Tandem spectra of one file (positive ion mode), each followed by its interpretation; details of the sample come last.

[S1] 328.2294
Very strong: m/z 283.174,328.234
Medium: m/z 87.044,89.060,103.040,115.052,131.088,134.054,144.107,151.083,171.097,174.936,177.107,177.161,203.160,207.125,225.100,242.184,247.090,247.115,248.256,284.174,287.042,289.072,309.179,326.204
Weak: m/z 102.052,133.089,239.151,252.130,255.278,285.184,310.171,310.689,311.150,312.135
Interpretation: Tentative composition C14H34NO7+. This scan alone may not settle the call. tR 126 s.
Chance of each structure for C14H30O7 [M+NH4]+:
  CCOCCOCCOCCOCCOCCOCCO, p=0.33
  other, p=0.67
Annotated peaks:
  328.234 = precursor
  283.174 = C12H27O7+
  115.052 = C9H7+
  103.040 = C4H7O3+
  89.060 = C4H9O2+
  87.044 = C4H7O2+

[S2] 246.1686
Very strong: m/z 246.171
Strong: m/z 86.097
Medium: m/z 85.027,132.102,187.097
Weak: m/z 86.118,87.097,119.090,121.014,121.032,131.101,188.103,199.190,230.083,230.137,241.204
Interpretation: Tentative composition C12H24NO4+. This scan alone may not settle the call. tR 126 s.
Annotated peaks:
  246.171 = precursor
  230.137 = C11H20NO4+
  187.097 = C9H15O4+
  132.102 = C6H14NO2+
  86.097 = C5H12N+
  85.027 = C4H5O2+

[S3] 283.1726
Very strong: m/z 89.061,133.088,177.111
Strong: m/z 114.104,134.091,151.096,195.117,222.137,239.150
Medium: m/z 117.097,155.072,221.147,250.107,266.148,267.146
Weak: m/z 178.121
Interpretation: Best structure, with high confidence: Hexaethylene glycol, OCCOCCOCCOCCOCCOCCO (C12H26O7, [M+H]+). tR 131 s.

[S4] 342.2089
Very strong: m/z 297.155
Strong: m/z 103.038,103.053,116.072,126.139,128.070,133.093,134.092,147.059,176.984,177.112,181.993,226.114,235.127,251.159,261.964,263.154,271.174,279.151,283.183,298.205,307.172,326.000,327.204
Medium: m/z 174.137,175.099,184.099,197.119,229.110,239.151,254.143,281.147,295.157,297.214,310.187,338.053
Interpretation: Precursor loses H2O + NH3 to 307.172. Small ions: 116.072 C5H10NO2+, 103.038 C4H7O3+. Formula: undetermined. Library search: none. tR 132 s.

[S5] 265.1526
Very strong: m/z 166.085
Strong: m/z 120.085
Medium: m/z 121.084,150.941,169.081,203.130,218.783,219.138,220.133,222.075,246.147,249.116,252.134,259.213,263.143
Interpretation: Likely formula C14H20N2O3 ([M+H]+, ion C14H21N2O3+). This scan alone may not settle the call. tR 132 s.
Chance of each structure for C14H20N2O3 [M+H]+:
  Phenylalanylvaline, CC(C)C(NC(=O)C(N)Cc1ccccc1)C(=O)O, p=0.31
  other, p=0.69
Annotated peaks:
  220.133 = C13H18NO2+
  166.085 = C9H12NO2+
  121.084 = C5H13O3+

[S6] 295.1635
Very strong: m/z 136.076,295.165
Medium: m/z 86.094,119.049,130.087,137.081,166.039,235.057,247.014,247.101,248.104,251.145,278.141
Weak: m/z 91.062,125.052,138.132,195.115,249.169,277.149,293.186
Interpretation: [M+H]+ of C15H22N2O4; probably H-Tyr-Ile-OH, CCC(C)C(NC(=O)C(N)Cc1ccc(O)cc1)C(=O)O or a near isomer. Class: Carboxylic acids and derivatives. tR 132 s.
Annotated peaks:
  295.165 = precursor
  278.141 = C15H20NO4+
  136.076 = C8H10NO+
  130.087 = C6H12NO2+
  119.049 = C8H7O+

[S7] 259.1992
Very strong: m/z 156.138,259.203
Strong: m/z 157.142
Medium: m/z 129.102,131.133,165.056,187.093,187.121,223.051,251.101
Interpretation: Likely formula C13H26N2O3 ([M+H]+, ion C13H27N2O3+). This scan alone may not settle the call. tR 133 s.
Annotated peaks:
  259.203 = precursor
  156.138 = C9H18NO+
  129.102 = C6H13N2O+

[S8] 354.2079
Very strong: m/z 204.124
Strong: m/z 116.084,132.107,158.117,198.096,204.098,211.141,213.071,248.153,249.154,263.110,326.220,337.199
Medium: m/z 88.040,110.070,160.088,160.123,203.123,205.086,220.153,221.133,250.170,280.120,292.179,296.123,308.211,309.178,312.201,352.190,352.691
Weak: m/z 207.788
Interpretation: Likely formula C15H31NO8 ([M+H]+, ion C15H32NO8+). This scan alone may not settle the call. tR 136 s.
Annotated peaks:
  326.220 = C14H32NO7+
  312.201 = C13H30NO7+
  220.153 = C10H22NO4+
  204.124 = C9H18NO4+
  198.096 = C6H16NO6+
  158.117 = C8H16NO2+
  88.040 = C3H6NO2+

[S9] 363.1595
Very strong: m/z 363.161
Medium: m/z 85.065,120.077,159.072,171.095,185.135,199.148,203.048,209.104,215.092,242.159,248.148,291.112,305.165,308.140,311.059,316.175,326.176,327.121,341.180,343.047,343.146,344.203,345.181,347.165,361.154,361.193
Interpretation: Tentative composition C15H24N4NaO5+. Another ion of the same compound would help confirm this. tR 136 s.

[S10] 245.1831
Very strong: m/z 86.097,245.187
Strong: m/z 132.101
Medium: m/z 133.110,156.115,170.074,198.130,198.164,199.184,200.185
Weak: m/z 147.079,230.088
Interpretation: Likely formula C12H24N2O3 ([M+H]+, ion C12H25N2O3+). tR 137 s.
Annotated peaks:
  245.187 = precursor
  132.101 = C6H14NO2+
  86.097 = C5H12N+

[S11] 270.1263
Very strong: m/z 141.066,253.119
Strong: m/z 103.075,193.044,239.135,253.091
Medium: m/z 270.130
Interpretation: Ranked ion formulas (unconfirmed): C15H16N3O2+ (64% of fragment height). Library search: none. tR 139 s.

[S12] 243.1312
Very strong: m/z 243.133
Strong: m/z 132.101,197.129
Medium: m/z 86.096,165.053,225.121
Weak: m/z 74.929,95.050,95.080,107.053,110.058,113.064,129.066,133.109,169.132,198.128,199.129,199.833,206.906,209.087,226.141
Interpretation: [M+H]+ of C11H18N2O4; a weak lead is Pyroglutamylleucine, CC(C)CC(NC(=O)C1CCC(=O)N1)C(=O)O or something close to it. tR 144 s.
Chance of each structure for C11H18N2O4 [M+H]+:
  Pyroglutamylleucine, CC(C)CC(NC(=O)C1CCC(=O)N1)C(=O)O, p=0.43
  PyroglutamylIsoleucine, CCC(C)C(NC(=O)C1CCC(=O)N1)C(=O)O, p=0.09
  other, p=0.48
Annotated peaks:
  243.133 = precursor
  225.121 = C11H17N2O3+
  197.129 = C10H17N2O2+
  169.132 = C9H17N2O+
  165.053 = C9H9O3+
  132.101 = C6H14NO2+
  129.066 = C5H9N2O2+
  110.058 = C6H8NO+
  95.050 = C6H7O+
  86.096 = C5H12N+

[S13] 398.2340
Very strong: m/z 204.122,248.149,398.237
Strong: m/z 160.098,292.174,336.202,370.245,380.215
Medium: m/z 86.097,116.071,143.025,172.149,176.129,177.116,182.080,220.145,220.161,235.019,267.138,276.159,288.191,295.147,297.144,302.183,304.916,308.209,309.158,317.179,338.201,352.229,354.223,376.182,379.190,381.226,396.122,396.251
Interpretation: Tentative composition C17H36NO9+. This scan alone may not settle the call. tR 144 s.
Annotated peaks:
  398.237 = precursor
  370.245 = C16H36NO8+
  352.229 = C16H34NO7+
  336.202 = C15H30NO7+
  308.209 = C14H30NO6+
  292.174 = C13H26NO6+
  248.149 = C11H22NO5+
  204.122 = C9H18NO4+
  182.080 = C9H12NO3+
  176.129 = C8H18NO3+
  160.098 = C7H14NO3+
  116.071 = C5H10NO2+
  86.097 = C5H12N+

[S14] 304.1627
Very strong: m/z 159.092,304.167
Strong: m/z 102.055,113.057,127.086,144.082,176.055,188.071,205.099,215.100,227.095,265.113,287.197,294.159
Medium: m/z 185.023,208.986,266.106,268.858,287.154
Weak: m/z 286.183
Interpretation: Tentative composition C16H22N3O3+. This scan alone may not settle the call. tR 144 s.
Annotated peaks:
  304.167 = precursor
  205.099 = C11H13N2O2+
  188.071 = C11H10NO2+
  159.092 = C10H11N2+
  144.082 = C10H10N+
  127.086 = C6H11N2O+
  102.055 = C4H8NO2+

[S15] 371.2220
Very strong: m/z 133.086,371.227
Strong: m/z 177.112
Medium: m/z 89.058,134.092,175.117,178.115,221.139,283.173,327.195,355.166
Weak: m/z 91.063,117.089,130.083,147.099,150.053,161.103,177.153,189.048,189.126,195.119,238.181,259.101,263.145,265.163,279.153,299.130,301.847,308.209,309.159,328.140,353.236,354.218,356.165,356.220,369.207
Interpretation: [M+H]+ of C16H34O9, probably Octaethylene glycol, OCCOCCOCCOCCOCCOCCOCCOCCO. Class: Organooxygen compounds. tR 145 s.
Chance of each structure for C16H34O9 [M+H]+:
  Octaethylene glycol, OCCOCCOCCOCCOCCOCCOCCOCCO, p=0.83
  other, p=0.17
Annotated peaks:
  371.227 = precursor
  299.130 = C11H23O9+
  283.173 = C12H27O7+ (*OCCOCCOCCOCCOCCOCCO)
  265.163 = C12H25O6+ (*CCOCCOCCOCCOCCOCCO)
  259.101 = C8H19O9+
  221.139 = C10H21O5+ (*CCOCCOCCOCCOCCO)
  189.126 = C13H17O+
  177.112 = C8H17O4+ (*CCOCCOCCOCCO)
  133.086 = C6H13O3+ (*CCOCCOCCO)
  89.058 = C4H9O2+ (*CCOCCO)

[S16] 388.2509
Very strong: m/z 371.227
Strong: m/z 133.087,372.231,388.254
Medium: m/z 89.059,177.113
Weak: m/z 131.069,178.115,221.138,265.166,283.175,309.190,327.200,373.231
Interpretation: Tentative composition C16H38NO9+. Another ion of the same compound would help confirm this. tR 145 s.
Annotated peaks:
  388.254 = precursor
  371.227 = C16H35O9+
  177.113 = C8H17O4+
  133.087 = C6H13O3+
  89.059 = C4H9O2+

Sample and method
Species: Homo sapiens
Acquired on: maXis
Preparation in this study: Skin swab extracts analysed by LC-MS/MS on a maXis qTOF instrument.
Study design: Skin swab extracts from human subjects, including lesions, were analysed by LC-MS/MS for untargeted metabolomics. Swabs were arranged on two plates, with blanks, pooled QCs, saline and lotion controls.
This injection: material: skin swab extract
Study: skin swabs
